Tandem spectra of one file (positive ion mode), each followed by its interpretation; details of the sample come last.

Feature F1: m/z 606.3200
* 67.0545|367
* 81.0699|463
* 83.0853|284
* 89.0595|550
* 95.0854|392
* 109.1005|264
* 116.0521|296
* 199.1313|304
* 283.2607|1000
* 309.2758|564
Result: Fragments with one fitting formula: 109.1005 C8H13+, 95.0854 C7H11+, 89.0595 C4H9O2+, 83.0853 C6H11+, 81.0699 C6H9+, 67.0545 C5H7+. No formula scored well. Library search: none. Retention time: 20.2 min.

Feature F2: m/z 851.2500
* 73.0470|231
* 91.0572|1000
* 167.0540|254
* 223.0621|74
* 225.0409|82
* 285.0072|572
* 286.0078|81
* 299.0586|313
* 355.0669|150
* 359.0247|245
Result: Reads as siloxane background ion. Retention time: 20.3 min.

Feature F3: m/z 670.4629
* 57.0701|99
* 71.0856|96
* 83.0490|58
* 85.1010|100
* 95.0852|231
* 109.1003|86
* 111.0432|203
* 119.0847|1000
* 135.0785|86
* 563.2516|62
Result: Ranked ion formulas (unconfirmed): C40H64NO7+ (73% of fragment height). The first would be C40H63NO7 as [M+H]+. Under C40H64NO7+: fragment formulas: 119.0847 C9H11+, 111.0432 C6H7O2+, 109.1003 C8H13+, 95.0852 C7H11+, 85.1010 C6H13+, 83.0490 C5H7O+, 71.0856 C5H11+, 57.0701 C4H9+. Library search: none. Retention time: 20.3 min.

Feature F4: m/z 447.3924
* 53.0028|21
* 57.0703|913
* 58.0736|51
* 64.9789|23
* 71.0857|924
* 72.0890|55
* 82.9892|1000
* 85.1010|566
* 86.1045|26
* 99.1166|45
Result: C26H56O3P+; most likely C26H55O3P as [M+H]+. No structure assigned. Retention time: 20.3 min.
Peak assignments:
- 57.0703: C4H9+
- 71.0857: C5H11+
- 82.9892: H4O3P+
- 85.1010: C6H13+
- 99.1166: C7H15+
Chance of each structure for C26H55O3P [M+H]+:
- ditridecyl hydrogen phosphite, CCCCCCCCCCCCCOP(O)OCCCCCCCCCCCCC: 30%
- bis(11-methyldodecyl) hydrogen phosphite, CC(C)CCCCCCCCCCOP(O)OCCCCCCCCCCC(C)C: 7%
- octyl bis(3,5,5-trimethylhexyl) phosphite, CCCCCCCCOP(OCCC(C)CC(C)(C)C)OCCC(C)CC(C)(C)C: 4%
- decyl dioctyl phosphite, CCCCCCCCCCOP(OCCCCCCCC)OCCCCCCCC: 4%
- CC(C)CCCCCCCOP(OCCCCCC(C)C)OCCCCCC(C)C (in silico): 3%
- other: 52%

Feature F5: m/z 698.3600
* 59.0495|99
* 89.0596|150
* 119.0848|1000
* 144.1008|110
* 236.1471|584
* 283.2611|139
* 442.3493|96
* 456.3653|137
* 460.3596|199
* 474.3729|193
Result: Fragments with one fitting formula: 144.1008 C7H14NO2+, 119.0848 C9H11+, 89.0596 C4H9O2+, 59.0495 C3H7O+. Ranked ion formulas (unconfirmed): C38H56N3O5S2+ (100% of fragment height). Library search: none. Retention time: 20.3 min.

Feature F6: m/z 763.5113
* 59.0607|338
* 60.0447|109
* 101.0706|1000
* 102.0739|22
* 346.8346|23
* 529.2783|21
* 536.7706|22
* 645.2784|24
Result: Fragments with one fitting formula: 101.0706 C4H9N2O+, 59.0607 C2H7N2+. No formula scored well. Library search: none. Retention time: 20.3 min.

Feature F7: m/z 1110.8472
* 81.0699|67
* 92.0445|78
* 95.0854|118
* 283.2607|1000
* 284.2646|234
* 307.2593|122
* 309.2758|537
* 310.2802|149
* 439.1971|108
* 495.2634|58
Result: Fragments with one fitting formula: 95.0854 C7H11+, 81.0699 C6H9+. No formula scored well. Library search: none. Retention time: 20.4 min.

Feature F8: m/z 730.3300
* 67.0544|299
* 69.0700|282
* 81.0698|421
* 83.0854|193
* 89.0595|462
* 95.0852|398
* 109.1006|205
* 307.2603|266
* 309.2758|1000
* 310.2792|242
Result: Fragments with one fitting formula: 109.1006 C8H13+, 95.0852 C7H11+, 89.0595 C4H9O2+, 83.0854 C6H11+, 81.0698 C6H9+, 69.0700 C5H9+, 67.0544 C5H7+. Ranked ion formulas (unconfirmed): C27H56NO21+ (95% of fragment height). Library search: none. Retention time: 20.4 min.

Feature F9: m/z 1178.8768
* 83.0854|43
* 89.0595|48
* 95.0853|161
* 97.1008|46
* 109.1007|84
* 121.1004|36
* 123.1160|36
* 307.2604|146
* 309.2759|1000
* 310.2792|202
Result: Fragments with one fitting formula: 109.1007 C8H13+, 95.0853 C7H11+. No formula scored well. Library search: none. Retention time: 20.4 min.

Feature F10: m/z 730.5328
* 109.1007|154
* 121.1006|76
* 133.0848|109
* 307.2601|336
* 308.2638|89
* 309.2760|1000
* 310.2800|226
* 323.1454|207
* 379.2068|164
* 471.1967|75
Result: Tentative composition C40H77NO8P+. Class: Glycerophospholipids. Retention time: 20.4 min.
Peak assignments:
- 109.1007: C8H13+
- 121.1006: C9H13+
- 307.2601: C20H35O2+
- 309.2760: C20H37O2+

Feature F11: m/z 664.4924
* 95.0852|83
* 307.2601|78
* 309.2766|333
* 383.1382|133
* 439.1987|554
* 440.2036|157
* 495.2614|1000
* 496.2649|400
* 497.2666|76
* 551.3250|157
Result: Tentative composition C35H70NO10+. A better scan would help confirm this. Some main peaks are unassigned, so the spectrum may be mixed. Retention time: 20.4 min.

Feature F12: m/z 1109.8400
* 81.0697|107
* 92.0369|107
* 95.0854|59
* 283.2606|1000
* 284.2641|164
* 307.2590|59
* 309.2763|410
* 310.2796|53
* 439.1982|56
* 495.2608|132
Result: Fragments with one fitting formula: 95.0854 C7H11+, 81.0697 C6H9+. No formula scored well. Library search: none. Retention time: 20.4 min.

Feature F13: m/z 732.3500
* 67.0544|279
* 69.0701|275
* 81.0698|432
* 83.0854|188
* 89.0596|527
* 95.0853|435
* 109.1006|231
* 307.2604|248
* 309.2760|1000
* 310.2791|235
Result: Fragments with one fitting formula: 109.1006 C8H13+, 95.0853 C7H11+, 89.0596 C4H9O2+, 83.0854 C6H11+, 81.0698 C6H9+, 69.0701 C5H9+, 67.0544 C5H7+. Ranked ion formulas (unconfirmed): C36H55NNaO13+ (91% of fragment height). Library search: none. Retention time: 20.4 min.

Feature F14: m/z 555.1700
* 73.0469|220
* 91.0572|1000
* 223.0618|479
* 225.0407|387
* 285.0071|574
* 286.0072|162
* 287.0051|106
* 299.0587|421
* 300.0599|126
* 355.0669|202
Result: Reads as siloxane background ion. Retention time: 20.5 min.

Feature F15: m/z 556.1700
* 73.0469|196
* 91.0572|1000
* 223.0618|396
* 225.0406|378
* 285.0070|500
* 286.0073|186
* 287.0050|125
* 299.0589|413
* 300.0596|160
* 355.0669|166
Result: Reads as siloxane background ion. Retention time: 20.5 min.

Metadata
Organism or sample type: Theonella swinhoei
Mass spectrometer: Q Exactive
Study design: Extracts of whole Theonella swinhoei (yellow chemotype) sponge were compared with two Entotheonella-enriched cell fractions obtained by differential centrifugation. The aim is to link the sponge's polyketides and modified peptides to the Entotheonella symbiont.
Run details: strain: yellow chemotype
Dataset: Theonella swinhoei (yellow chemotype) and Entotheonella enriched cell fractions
